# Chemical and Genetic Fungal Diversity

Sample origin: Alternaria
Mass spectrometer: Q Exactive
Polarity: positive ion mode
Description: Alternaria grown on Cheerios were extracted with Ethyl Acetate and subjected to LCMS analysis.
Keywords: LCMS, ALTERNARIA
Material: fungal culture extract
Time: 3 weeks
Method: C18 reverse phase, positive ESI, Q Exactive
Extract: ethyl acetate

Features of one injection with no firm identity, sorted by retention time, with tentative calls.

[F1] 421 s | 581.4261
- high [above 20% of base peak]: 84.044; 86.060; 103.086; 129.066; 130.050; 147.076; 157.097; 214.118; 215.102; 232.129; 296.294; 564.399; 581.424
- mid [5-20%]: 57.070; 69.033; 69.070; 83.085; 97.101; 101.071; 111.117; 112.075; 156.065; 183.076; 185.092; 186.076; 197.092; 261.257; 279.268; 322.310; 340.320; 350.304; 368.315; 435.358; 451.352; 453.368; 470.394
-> C31H57N4O6+; most likely C31H56N4O6 as [M+H]+. No structure assigned. Class: Peptidomimetics. (p = 0.77)

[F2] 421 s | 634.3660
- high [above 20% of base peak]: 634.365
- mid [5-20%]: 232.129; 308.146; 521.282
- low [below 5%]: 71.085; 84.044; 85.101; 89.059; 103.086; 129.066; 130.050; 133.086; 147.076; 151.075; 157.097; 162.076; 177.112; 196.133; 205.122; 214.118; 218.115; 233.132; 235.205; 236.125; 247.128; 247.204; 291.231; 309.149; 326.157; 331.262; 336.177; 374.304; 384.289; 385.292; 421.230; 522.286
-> Tentatively CC1OC(=O)C(C(C)C)N(C)C(=O)C(C(C)C)OC(=O)C(C(C)C)N(C)C(=O)C(C(C)C)OC(=O)C(C(C)C)N(C)C1=O or a related isomer (C31H53N3O9, [M+Na]+). Class: Peptidomimetics. (p = 0.50).
Structure candidates for C31H53N3O9 [M+Na]+, most likely first: CC1OC(=O)C(C(C)C)N(C)C(=O)C(C(C)C)OC(=O)C(C(C)C)N(C)C(=O)C(C(C)C)OC(=O)C(C(C)C)N(C)C1=O 13%; enniatin J1, CC(C)C1OC(=O)C(C(C)C)N(C)C(=O)C(C(C)C)OC(=O)C(C(C)C)N(C)C(=O)C(C(C)C)OC(=O)C(C)N(C)C1=O 6%; other 81%

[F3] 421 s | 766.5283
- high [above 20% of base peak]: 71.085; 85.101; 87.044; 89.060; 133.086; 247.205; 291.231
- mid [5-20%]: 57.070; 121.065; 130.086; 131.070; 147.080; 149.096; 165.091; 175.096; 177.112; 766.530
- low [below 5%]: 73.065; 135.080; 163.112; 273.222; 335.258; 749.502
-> Tentatively CCCCCCCCCc1ccc(OCCOCCOCCOCCOCCOCCOCCOCCOCCOCCOCCOCCO)cc1 or a related isomer (C39H72O13, [M+NH4]+). (p = 0.52).
Structure candidates for C39H72O13 [M+NH4]+, most likely first: CCCCCCCCCc1ccc(OCCOCCOCCOCCOCCOCCOCCOCCOCCOCCOCCOCCO)cc1 33%; CCCCCCC(C)(C)c1ccc(OCCOCCOCCOCCOCCOCCOCCOCCOCCOCCOCCOCCO)cc1 4%; other 63%

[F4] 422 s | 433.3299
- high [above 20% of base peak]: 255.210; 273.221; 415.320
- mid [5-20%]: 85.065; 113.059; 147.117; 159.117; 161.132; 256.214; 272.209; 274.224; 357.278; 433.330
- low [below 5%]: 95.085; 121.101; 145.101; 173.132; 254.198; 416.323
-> Tentatively Barbourgenin, CC1C2C(CC3C4CCC5CC(O)CCC5(C)C4CCC32C)OC12CCC(CO)CO2 or a related isomer (C27H44O4, [M+H]+). (p = 0.50)

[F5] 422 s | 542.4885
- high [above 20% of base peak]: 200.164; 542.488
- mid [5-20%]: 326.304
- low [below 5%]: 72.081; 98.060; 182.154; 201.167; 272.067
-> Best ion formula, uncertain: C31H64N3O4+. (p = 0.58)

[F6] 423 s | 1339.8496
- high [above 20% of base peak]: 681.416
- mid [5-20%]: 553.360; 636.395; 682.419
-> Best ion formula, uncertain: C72H116N8NaO14+. Another ion of the same compound would help confirm this. Much of the strong signal is not assigned to this ion.

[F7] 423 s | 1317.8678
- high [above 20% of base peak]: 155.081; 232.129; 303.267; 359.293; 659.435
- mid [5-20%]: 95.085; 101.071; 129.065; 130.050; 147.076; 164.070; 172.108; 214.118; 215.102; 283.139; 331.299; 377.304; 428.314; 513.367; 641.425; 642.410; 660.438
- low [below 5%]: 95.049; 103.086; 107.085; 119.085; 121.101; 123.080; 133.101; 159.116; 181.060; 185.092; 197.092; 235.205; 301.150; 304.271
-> C72H117N8O14+; most likely C36H58N4O7 as [2M+H]+. No structure assigned. Another ion of the same compound would help confirm this. (p = 0.73)

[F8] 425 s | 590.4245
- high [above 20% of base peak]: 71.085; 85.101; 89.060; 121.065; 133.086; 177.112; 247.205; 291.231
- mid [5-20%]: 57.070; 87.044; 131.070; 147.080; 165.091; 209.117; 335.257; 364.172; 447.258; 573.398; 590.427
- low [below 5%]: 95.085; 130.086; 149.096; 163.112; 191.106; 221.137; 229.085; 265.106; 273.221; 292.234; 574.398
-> Tentatively CCCCCCCCCc1ccc(OCCOCCOCCOCCOCCOCCOCCOCCO)cc1 or a related isomer (C31H56O9, [M+NH4]+). Class: Phenol ethers. (p = 0.52).
Structure candidates for C31H56O9 [M+NH4]+, most likely first: CCCCCCCCCc1ccc(OCCOCCOCCOCCOCCOCCOCCOCCO)cc1 30%; CCCCCCC(C)(C)c1ccc(OCCOCCOCCOCCOCCOCCOCCOCCO)cc1 20%; other 50%

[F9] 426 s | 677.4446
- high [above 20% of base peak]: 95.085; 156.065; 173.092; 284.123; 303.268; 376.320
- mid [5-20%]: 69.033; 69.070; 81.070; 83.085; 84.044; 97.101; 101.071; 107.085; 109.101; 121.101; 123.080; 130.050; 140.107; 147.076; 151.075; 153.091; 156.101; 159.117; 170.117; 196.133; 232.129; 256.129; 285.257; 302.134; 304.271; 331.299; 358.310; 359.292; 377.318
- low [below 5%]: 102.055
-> Best ion formula, uncertain: C36H61N4O8+. (p = 0.74)

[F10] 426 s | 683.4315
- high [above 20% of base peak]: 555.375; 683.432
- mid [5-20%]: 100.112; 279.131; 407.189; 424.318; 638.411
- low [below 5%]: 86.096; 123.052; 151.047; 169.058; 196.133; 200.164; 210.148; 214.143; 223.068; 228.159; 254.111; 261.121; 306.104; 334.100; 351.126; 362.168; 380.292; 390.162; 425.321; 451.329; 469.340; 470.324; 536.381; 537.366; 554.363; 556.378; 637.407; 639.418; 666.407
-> C36H60N4NaO7+; most likely C36H60N4O7 as [M+Na]+. No structure assigned. Another ion of the same compound would help confirm this. (p = 0.86)

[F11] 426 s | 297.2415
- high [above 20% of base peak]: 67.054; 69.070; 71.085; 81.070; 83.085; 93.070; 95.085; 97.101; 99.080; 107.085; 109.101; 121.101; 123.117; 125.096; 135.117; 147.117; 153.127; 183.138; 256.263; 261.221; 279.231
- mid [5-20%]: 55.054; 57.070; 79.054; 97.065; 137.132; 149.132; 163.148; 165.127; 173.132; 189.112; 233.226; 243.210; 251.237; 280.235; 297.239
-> A weak lead: FA 18:1;O2, C18H34O4, [M+H-H2O]+. (p = 0.53)

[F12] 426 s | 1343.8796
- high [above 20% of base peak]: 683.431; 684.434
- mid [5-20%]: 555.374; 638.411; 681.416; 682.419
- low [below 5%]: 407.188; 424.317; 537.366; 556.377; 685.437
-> The ion is C72H120N8NaO14+. Another ion of the same compound would help confirm this. Much of the strong signal is not assigned to this ion.

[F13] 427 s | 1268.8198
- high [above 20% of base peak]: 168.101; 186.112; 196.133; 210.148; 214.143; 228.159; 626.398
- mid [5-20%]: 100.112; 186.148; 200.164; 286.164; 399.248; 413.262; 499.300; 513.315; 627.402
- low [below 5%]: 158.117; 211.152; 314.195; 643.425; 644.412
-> The ion is C64H114N7O18+. Class: Peptidomimetics. Another ion of the same compound would help confirm this. (p = 0.97)

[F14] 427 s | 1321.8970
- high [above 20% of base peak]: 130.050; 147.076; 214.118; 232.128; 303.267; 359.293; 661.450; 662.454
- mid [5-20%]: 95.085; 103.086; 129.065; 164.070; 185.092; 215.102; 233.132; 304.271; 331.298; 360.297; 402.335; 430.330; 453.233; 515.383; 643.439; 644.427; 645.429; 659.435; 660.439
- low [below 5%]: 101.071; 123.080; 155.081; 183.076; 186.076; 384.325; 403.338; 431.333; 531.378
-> C72H121N8O14+; most likely C36H60N4O7 as [2M+H]+. No structure assigned. Another ion of the same compound would help confirm this. (p = 0.84)

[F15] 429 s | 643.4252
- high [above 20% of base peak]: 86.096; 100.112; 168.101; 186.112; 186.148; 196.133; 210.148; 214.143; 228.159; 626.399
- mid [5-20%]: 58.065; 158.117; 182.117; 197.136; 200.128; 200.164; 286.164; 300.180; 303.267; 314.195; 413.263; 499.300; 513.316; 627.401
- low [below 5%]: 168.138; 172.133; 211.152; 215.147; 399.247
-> Tentatively CCC(C)C1C(=O)OC(C(C)C)C(=O)N(C)C(C(C)CC)C(=O)OC(C)C(=O)N(C)C(C(C)CC)C(=O)OC(C)C(=O)N1C or a related isomer (C32H55N3O9, [M+NH4]+). Class: Peptidomimetics. (p = 0.52)

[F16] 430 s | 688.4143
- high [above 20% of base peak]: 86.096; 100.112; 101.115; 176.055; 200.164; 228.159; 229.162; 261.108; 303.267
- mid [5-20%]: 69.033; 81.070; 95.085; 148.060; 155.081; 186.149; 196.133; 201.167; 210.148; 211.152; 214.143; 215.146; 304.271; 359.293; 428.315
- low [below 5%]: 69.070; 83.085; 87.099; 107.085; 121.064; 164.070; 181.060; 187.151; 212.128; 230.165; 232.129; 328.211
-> Low-mass fragments fit 155.081 C7H11N2O2+, 100.112 C6H14N+, 86.096 C5H12N+.
